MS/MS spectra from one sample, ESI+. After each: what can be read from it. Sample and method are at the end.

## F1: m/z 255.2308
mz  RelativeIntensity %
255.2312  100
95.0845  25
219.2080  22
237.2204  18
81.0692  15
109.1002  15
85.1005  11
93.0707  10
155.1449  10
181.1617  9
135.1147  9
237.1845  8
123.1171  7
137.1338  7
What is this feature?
Ion C16H31O2+, likely [M+H]+ of C16H30O2; structure open. Eluted at 360 s.

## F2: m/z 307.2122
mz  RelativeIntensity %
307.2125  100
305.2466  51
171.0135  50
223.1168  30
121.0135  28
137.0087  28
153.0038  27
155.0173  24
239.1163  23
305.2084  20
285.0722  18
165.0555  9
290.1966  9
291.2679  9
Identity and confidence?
No formula scored well. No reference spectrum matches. Eluted at 360 s.

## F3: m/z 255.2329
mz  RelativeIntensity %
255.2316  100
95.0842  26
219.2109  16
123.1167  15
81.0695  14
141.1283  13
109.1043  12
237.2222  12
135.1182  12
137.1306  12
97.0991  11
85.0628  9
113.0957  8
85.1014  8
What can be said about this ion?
The ion is C16H31O2+. This scan alone may not settle the call. Eluted at 360 s.

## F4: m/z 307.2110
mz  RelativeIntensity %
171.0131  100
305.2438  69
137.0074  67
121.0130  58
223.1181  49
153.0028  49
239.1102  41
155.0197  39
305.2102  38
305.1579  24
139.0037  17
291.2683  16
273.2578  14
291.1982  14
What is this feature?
No formula scored well. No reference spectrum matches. Eluted at 361 s.

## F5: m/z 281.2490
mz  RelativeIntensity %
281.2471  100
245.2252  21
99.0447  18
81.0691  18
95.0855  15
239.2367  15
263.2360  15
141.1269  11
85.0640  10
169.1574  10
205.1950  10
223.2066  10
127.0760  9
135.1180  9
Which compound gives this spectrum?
The ion is C18H33O2+. This scan alone may not settle the call. Eluted at 361 s.
Assigned peaks: 281.2471 C18H33O2+ (precursor); 263.2360 C18H31O+; 245.2252 C18H29+; 239.2367 C16H31O+; 223.2066 C15H27O+; 205.1950 C15H25+; 169.1574 C11H21O+; 141.1269 C9H17O+; 127.0760 C7H11O2+; 99.0447 C5H7O2+; 95.0855 C7H11+; 85.0640 C5H9O+; 81.0691 C6H9+

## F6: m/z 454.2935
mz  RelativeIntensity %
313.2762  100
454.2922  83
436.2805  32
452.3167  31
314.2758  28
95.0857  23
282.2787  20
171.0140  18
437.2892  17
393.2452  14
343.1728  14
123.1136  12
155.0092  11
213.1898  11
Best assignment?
The ion is C21H45NO7P+. Eluted at 361 s.

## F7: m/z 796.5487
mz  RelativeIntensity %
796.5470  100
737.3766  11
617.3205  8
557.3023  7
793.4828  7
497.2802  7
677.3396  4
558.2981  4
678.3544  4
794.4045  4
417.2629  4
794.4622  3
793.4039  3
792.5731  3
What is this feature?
Best ion formula, uncertain: C42H80NNaO9P+. Another ion of the same compound would help confirm this. Eluted at 361 s.

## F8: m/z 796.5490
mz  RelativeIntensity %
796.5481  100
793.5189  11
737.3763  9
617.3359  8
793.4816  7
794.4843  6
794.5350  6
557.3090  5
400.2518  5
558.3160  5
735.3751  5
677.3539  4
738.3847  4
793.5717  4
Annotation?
Best ion formula, uncertain: C42H80NNaO9P+. Another ion of the same compound would help confirm this. Eluted at 362 s.

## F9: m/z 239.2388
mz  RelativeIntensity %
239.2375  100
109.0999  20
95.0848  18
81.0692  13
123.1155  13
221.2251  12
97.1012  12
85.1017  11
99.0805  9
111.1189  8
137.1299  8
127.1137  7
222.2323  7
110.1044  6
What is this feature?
Low-mass fragments fit 99.0805 C6H11O+, 97.1012 C7H13+, 85.1017 C6H13+. No formula scored well. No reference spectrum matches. Eluted at 362 s.

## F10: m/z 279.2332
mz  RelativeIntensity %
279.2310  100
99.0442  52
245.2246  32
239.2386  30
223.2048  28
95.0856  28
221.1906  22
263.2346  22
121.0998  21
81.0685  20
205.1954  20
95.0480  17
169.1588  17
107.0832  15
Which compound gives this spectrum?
Best ion formula, uncertain: C18H31O2+. This scan alone may not settle the call. Eluted at 363 s.
Assigned peaks: 279.2310 C18H31O2+ (precursor); 223.2048 C15H27O+; 221.1906 C15H25O+; 205.1954 C15H25+; 169.1588 C11H21O+; 99.0442 C5H7O2+; 95.0856 C7H11+; 95.0480 C6H7O+

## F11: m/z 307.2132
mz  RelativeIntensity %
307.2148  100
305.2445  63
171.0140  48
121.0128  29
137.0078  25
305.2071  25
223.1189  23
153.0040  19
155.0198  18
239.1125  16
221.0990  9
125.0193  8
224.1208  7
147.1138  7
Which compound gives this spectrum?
No formula scored well. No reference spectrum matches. Eluted at 363 s.

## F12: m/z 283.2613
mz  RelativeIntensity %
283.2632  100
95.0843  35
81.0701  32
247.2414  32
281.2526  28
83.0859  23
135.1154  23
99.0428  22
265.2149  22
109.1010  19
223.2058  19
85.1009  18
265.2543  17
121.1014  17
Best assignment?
Best ion formula, uncertain: C18H35O2+. Eluted at 364 s.

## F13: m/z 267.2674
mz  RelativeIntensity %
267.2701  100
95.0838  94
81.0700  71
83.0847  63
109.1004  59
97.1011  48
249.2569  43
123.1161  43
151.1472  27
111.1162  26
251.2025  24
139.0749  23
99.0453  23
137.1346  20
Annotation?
Precursor loses H2O to 249.2569. Low-mass fragments fit 151.1472 C11H19+, 123.1161 C9H15+, 111.1162 C8H15+, 109.1004 C8H13+, 97.1011 C7H13+, 83.0847 C6H11+, 81.0700 C6H9+. No formula scored well. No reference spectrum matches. Eluted at 364 s.

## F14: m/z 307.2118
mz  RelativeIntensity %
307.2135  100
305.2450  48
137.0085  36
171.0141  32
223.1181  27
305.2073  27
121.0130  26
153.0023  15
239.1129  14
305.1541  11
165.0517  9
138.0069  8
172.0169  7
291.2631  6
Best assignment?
No formula scored well. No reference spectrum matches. Eluted at 364 s.

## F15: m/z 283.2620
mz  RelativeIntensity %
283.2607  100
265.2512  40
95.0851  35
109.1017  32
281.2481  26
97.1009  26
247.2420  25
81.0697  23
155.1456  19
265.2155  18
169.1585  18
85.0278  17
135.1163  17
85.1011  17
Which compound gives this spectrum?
The ion is C18H35O2+. This scan alone may not settle the call. Eluted at 365 s.
Assigned peaks: 283.2607 C18H35O2+ (precursor); 265.2512 C18H33O+; 247.2420 C18H31+; 169.1585 C11H21O+; 135.1163 C10H15+; 109.1017 C8H13+; 97.1009 C7H13+; 95.0851 C7H11+; 85.1011 C6H13+; 85.0278 C4H5O2+; 81.0697 C6H9+

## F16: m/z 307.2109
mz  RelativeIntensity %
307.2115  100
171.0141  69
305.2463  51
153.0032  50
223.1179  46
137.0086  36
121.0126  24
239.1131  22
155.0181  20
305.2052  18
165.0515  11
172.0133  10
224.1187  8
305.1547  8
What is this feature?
No formula scored well. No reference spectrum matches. Eluted at 366 s.

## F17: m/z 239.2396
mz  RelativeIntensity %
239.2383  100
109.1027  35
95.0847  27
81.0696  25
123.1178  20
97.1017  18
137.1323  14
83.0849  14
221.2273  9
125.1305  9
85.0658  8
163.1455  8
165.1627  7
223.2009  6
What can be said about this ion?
No formula scored well. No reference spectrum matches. Eluted at 366 s.

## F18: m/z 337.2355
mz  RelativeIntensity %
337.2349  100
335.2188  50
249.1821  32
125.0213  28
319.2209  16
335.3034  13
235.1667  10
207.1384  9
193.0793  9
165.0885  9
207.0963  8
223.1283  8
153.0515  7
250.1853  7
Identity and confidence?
No formula scored well. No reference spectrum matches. Eluted at 367 s.

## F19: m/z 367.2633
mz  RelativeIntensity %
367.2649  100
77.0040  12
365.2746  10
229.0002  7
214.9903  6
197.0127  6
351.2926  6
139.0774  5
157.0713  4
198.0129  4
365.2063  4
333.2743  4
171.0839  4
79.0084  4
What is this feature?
Precursor loses H2S to 333.2743. No formula scored well. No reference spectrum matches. Eluted at 367 s.

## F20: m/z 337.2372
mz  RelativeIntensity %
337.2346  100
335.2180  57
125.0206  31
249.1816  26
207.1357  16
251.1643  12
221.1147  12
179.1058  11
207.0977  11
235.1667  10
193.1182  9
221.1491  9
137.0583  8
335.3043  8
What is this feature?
No formula scored well. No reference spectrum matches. Eluted at 368 s.

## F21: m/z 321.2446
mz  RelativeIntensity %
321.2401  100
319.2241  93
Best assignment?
Best ion formula, uncertain: C20H33O3+. This scan alone may not settle the call. Eluted at 369 s.

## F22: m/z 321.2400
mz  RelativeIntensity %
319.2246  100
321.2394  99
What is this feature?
Best ion formula, uncertain: C18H34NaO3+. Eluted at 369 s.

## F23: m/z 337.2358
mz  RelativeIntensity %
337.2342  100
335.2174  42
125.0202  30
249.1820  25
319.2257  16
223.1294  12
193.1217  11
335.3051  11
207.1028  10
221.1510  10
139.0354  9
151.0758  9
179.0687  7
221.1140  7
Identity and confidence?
Best ion formula, uncertain: C20H33O4+. This spectrum alone may not be enough to confirm it. Eluted at 370 s.

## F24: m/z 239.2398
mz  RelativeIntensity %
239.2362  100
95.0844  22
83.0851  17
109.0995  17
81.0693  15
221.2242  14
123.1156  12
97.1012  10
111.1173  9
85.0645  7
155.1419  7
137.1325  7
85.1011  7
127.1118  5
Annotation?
No formula scored well. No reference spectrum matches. Eluted at 371 s.

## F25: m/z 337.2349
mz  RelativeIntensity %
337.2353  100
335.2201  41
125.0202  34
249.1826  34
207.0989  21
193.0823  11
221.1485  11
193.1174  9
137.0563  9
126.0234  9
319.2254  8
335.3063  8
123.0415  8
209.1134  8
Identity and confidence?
Candidate ion formulas, none certain: C18H34NaO4+ 0.08. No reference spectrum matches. Eluted at 372 s.

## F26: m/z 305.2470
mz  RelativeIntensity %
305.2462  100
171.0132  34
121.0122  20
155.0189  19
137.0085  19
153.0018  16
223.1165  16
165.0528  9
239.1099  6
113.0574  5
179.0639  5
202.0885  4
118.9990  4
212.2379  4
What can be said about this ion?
Best ion formula, uncertain: C20H33O2+. This scan alone may not settle the call. Eluted at 372 s.

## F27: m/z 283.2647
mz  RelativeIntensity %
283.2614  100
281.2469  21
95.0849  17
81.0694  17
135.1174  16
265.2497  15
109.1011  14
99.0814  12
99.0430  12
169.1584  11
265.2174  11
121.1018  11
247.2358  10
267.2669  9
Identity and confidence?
Best ion formula, uncertain: C18H35O2+. Eluted at 372 s.

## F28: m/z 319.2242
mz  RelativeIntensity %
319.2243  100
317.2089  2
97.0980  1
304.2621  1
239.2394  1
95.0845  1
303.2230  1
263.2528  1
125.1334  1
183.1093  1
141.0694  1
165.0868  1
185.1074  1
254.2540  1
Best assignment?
The ion is C18H32NaO3+. Another ion of the same compound would help confirm this. Eluted at 373 s.

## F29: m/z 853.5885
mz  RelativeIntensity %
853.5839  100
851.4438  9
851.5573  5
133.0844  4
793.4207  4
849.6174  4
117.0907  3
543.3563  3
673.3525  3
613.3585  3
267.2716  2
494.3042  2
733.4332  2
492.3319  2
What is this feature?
Best ion formula, uncertain: C42H86NaO15+. Another ion of the same compound would help confirm this. Eluted at 374 s.

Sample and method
MS platform: maXis
Study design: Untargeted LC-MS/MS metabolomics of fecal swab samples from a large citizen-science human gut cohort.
Sample metadata: run type: blank
Data set: AmericanGut3K dataset
